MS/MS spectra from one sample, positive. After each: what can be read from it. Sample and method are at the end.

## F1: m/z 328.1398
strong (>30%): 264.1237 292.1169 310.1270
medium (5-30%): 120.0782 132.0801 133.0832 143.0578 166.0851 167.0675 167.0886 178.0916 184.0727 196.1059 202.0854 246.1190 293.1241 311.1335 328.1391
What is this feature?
C15H22NO7+; most likely C15H21NO7 as [M+H]+. No structure assigned. Retention 0.5 min.
Fragment ions: 132.0801 C9H10N+; 166.0851 C9H12NO2+; 184.0727 C9H12O4+•; 202.0854 C12H12NO2+; 264.1237 C14H18NO4+ loss of CH2O2 + H2O; 292.1169 C15H18NO5+ loss of 2 H2O; 310.1270 C15H20NO6+ loss of H2O; 328.1391 precursor

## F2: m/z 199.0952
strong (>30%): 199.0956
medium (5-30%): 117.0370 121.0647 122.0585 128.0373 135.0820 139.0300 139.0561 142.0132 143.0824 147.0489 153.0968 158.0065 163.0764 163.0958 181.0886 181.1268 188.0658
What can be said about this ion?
Fragments with one fitting formula: 121.0647 C8H9O+. No formula scored well. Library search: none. Retention 0.5 min.

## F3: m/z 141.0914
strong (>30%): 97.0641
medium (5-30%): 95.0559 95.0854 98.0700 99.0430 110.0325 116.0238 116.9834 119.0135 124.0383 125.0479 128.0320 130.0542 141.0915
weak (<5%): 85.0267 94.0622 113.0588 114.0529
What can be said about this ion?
Ion formula C8H13O2+; adduct and structure open. This scan alone may not settle the call. Retention 0.5 min.
Fragment ions: 95.0854 C7H11+ loss of CH2O2; 97.0641 C6H9O+ loss of C2H4O; 99.0430 C5H7O2+ loss of C3H6; 113.0588 C6H9O2+ loss of C2H4; 141.0915 precursor

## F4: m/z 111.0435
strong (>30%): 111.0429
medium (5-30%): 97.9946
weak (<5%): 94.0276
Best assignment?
Tentative composition C6H7O2+. This scan alone may not settle the call. Retention 0.5 min.

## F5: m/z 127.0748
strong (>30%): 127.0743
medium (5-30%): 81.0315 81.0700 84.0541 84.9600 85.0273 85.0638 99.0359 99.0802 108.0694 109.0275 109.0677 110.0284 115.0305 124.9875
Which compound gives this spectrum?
Ion formula C7H11O2+; adduct and structure open. This scan alone may not settle the call. Retention 0.6 min.

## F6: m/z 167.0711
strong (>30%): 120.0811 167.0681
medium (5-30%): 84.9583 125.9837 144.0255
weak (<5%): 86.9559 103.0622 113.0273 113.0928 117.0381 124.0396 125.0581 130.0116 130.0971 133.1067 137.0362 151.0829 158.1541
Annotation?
Fragments with one fitting formula: 124.0396 C6H6NO2+. No formula scored well. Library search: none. Retention 0.6 min.

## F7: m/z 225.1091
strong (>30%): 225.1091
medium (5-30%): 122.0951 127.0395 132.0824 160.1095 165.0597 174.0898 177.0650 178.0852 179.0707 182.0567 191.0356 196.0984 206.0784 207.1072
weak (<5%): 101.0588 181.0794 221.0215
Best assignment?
No formula scored well. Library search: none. Retention 0.6 min.

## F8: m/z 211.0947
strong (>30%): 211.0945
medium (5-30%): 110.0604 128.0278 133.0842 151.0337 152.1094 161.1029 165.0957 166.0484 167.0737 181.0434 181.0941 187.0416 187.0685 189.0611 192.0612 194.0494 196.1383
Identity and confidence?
Tentative composition C9H16NaO4+. This scan alone may not settle the call. Retention 0.6 min.

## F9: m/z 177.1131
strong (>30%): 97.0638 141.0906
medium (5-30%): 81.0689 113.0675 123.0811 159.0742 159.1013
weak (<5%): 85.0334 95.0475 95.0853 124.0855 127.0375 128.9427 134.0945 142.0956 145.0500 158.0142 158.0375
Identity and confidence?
Mass differences fit 2 H2O to 141.0906, 3 H2O to 123.0811. Fragments with one fitting formula: 159.1013 C8H15O3+. No formula scored well. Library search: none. Retention 0.6 min.

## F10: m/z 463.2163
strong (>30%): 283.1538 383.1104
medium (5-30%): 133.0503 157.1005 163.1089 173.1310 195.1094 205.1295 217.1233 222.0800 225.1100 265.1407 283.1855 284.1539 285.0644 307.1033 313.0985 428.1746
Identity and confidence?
Tentative composition C21H35O11+. This scan alone may not settle the call. Retention 0.6 min.

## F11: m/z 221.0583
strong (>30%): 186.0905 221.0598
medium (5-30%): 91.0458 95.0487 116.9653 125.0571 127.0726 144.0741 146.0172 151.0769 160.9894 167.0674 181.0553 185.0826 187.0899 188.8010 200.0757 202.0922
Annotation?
Tentative composition C10H10ClN4+. This scan alone may not settle the call. Retention 0.7 min.

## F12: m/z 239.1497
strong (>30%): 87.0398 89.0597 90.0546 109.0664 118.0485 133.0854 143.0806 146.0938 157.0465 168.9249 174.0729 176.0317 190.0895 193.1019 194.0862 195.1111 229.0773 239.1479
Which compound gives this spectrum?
Ion formula C10H23O6+; adduct and structure open. This scan alone may not settle the call. Retention 0.7 min.

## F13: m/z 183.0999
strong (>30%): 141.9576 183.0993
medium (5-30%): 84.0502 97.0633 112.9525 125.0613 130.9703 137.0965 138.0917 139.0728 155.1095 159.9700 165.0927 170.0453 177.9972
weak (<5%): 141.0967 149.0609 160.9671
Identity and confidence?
Reads as inorganic or metal-containing ion. This scan alone may not settle the call. Retention 0.7 min.

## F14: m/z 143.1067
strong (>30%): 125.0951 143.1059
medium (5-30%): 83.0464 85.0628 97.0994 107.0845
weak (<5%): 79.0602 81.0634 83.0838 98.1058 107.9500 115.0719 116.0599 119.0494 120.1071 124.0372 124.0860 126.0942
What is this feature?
C8H15O2+; most likely C8H14O2 as [M+H]+. No structure assigned. This scan alone may not settle the call. Retention 0.8 min.
Candidates for C8H14O2 [M+H]+, with the chance of each: 7% CCCC1CCCC(=O)O1; 3% gamma-Octanolactone, CCCCC1CCC(=O)O1; 3% 4-hydroxy-6-methylhept-3-en-2-one, CC(=O)C=C(O)CC(C)C; 87% not listed
Fragment ions: 107.0845 C8H11+ loss of 2 H2O; 125.0951 C8H13O+ loss of H2O; 143.1059 precursor

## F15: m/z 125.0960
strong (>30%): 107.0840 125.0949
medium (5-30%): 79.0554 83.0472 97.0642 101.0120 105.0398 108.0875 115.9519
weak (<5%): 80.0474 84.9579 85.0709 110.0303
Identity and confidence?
Ion formula C8H13O+; adduct and structure open. This scan alone may not settle the call. Retention 0.8 min.

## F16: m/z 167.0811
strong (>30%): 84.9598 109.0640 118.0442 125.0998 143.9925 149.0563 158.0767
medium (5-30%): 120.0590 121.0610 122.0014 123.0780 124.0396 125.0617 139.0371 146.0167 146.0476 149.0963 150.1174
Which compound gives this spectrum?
Fragments with one fitting formula: 124.0396 C6H6NO2+. No formula scored well. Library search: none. Retention 0.8 min.

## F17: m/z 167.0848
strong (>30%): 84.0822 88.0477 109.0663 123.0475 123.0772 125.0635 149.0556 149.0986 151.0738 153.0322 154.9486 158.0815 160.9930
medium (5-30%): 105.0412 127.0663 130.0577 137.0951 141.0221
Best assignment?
No formula scored well. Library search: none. Retention 0.8 min.

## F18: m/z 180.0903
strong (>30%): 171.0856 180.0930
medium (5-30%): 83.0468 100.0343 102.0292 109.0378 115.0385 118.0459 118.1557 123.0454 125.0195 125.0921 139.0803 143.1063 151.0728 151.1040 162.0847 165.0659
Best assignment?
No formula scored well. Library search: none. Retention 0.8 min.

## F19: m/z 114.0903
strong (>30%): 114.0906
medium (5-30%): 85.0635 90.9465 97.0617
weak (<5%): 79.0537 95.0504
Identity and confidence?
Reads as inorganic or metal-containing ion. This scan alone may not settle the call. Retention 0.9 min.

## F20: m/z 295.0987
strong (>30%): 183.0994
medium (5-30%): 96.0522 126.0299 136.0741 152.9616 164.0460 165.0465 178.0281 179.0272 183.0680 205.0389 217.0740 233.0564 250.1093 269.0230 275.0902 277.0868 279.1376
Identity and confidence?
Mass differences fit H2O to 277.0868. No formula scored well. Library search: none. Retention 0.9 min.

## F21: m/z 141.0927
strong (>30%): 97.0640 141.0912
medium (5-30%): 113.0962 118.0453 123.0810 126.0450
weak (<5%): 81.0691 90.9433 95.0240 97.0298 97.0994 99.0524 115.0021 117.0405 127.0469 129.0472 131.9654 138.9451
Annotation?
Mass differences fit H2O to 123.0810. Fragments with one fitting formula: 113.0962 C7H13O+. No formula scored well. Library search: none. Retention 1.0 min.

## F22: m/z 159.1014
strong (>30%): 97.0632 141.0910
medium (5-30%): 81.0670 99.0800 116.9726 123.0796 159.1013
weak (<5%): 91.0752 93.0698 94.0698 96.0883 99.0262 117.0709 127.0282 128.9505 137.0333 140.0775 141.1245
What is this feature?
C8H15O3+; most likely C8H14O3 as [M+H]+. No structure assigned. This scan alone may not settle the call. Retention 1.0 min.
Fragment ions: 99.0800 C6H11O+ loss of C2H4O2; 123.0796 C8H11O+ loss of 2 H2O; 141.0910 C8H13O2+ loss of H2O; 159.1013 precursor

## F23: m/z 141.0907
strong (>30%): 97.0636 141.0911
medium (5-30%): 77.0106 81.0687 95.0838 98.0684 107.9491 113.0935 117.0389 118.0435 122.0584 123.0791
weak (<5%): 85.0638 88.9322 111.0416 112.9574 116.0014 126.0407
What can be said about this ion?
Ion formula C8H13O2+; adduct and structure open. This scan alone may not settle the call. Retention 1.0 min.

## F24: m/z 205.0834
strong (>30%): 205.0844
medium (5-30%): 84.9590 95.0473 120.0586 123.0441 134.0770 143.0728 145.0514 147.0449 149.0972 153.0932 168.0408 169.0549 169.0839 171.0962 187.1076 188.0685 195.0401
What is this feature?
Tentative composition C10H14NaO3+. This scan alone may not settle the call. Retention 1.0 min.

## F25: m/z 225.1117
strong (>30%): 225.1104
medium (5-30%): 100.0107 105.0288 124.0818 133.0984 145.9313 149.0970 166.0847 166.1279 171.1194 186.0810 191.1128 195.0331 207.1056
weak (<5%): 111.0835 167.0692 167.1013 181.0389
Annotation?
Tentative composition C12H17O4+. This scan alone may not settle the call. Retention 1.0 min.
